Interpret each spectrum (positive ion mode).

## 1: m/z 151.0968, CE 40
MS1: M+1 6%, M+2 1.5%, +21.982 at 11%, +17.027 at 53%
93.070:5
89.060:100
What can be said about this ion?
Tentatively Triethylene glycol, OCCOCCOCCO or a related isomer (C6H14O4, [M+H]+). Likely class: Organooxygen compounds. Confidence 0.52. Eluted at 350 s.
Annotated peaks: 89.060 = C4H9O2+ loss of C2H6O2
Chance of each structure for C6H14O4 [M+H]+: Triethylene glycol, OCCOCCOCCO, p=44%; not listed, p=56%

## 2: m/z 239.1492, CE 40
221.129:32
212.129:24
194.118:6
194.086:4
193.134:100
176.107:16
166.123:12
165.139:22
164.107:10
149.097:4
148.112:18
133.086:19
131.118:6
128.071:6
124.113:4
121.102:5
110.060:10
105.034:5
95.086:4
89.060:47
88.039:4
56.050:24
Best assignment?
Fragments with one fitting formula: 166.123 C10H16NO+, 165.139 C10H17N2+, 164.107 C10H14NO+, 133.086 C6H13O3+, 131.118 C6H15N2O+, 128.071 C6H10NO2+, 110.060 C6H8NO+, 89.060 C4H9O2+, 56.050 C3H6N+. Often a marker: 133.086 (polyethylene glycol unit), 89.060 (polyethylene glycol unit); isomers are possible. Formula: undetermined. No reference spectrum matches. The spectrum may be mixed. Eluted at 350 s.

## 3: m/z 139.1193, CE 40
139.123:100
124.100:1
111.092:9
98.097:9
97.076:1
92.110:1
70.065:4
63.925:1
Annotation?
Formula: undetermined. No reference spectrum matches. The spectrum may be mixed. Eluted at 350 s.

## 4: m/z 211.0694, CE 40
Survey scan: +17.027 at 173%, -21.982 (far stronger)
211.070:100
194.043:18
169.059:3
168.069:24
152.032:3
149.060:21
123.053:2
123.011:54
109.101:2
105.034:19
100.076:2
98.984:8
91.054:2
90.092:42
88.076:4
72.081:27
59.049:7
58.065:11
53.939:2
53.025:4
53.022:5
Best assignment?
Ion formula C7H12N2NaO4+; adduct and structure open. Likely class: Carboxylic acids and derivatives. Confidence 0.99. Eluted at 351 s.
Annotated peaks: 211.070 = precursor; 194.043 = C7H9NNaO4+ loss of NH3; 169.059 = C5H10N2NaO3+ loss of C2H2O; 152.032 = C5H7NNaO3+ loss of C2H5NO; 123.053 = C4H8N2NaO+ loss of C3H4O3; 105.034 = C7H5O+; 100.076 = C5H10NO+; 91.054 = C7H7+; 90.092 = C4H12NO+; 88.076 = C4H10NO+; 72.081 = C4H10N+; 59.049 = C3H7O+; 58.065 = C3H8N+

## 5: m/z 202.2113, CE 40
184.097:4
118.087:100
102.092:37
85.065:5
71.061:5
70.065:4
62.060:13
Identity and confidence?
Formula: undetermined. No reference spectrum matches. The spectrum may be mixed. Eluted at 351 s.

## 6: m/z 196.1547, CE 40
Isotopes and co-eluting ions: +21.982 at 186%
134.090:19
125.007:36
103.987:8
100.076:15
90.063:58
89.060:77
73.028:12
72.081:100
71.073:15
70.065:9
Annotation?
Ion formula probably C8H22NO4+. This spectrum alone may not be enough to confirm it. Confidence 0.79. Eluted at 351 s.
Annotated peaks: 89.060 = C4H9O2+; 73.028 = C3H5O2+

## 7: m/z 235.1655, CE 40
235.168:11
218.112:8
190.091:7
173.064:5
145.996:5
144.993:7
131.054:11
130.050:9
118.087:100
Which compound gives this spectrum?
Ion formula probably C10H23N2O4+. This scan alone may not settle the call. Confidence 0.81. The spectrum may be mixed. Eluted at 351 s.
Annotated peaks: 235.168 = precursor; 118.087 = C5H12NO2+

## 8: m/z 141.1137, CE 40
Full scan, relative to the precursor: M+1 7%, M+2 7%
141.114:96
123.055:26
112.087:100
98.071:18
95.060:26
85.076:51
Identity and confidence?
[M+H]+ of C6H12N4; best candidate, uncertain: Methenamine, C1N2CN3CN1CN(C2)C3. Confidence 0.53. Eluted at 351 s.
Annotated peaks: 141.114 = precursor; 112.087 = C5H10N3+ loss of CH3N; 98.071 = C4H8N3+ loss of C2H5N; 95.060 = C5H7N2+ loss of CH6N2; 85.076 = C4H9N2+ loss of C2H4N2
Chance of each structure for C6H12N4 [M+H]+: Methenamine, C1N2CN3CN1CN(C2)C3, p=53%; 1,3,5,7-tetrazatricyclo[5.1.1.13,5]decane, C1N2CN1CN1CN(C1)C2, p=21%; 1,2,3,4,5,6,7,8-octahydropyrazino[2,3-b]pyrazine, C1CNC2=C(N1)NCCN2, p=4%; 1,3,5-triazatricyclo[3.3.1.03,7]nonan-7-amine, NC12CN3CN(CN1C3)C2, p=4%; not listed, p=18%

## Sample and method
Instrument: Thermo Q Exactive HF-X Orbitrap
Run details: run type: pooled QC; method: positive ion data-dependent MS/MS; chromatography: HILIC; SeQuant ZIC- pHILIC (150 x 2.1mm,5um); material: Blood (serum)
Title: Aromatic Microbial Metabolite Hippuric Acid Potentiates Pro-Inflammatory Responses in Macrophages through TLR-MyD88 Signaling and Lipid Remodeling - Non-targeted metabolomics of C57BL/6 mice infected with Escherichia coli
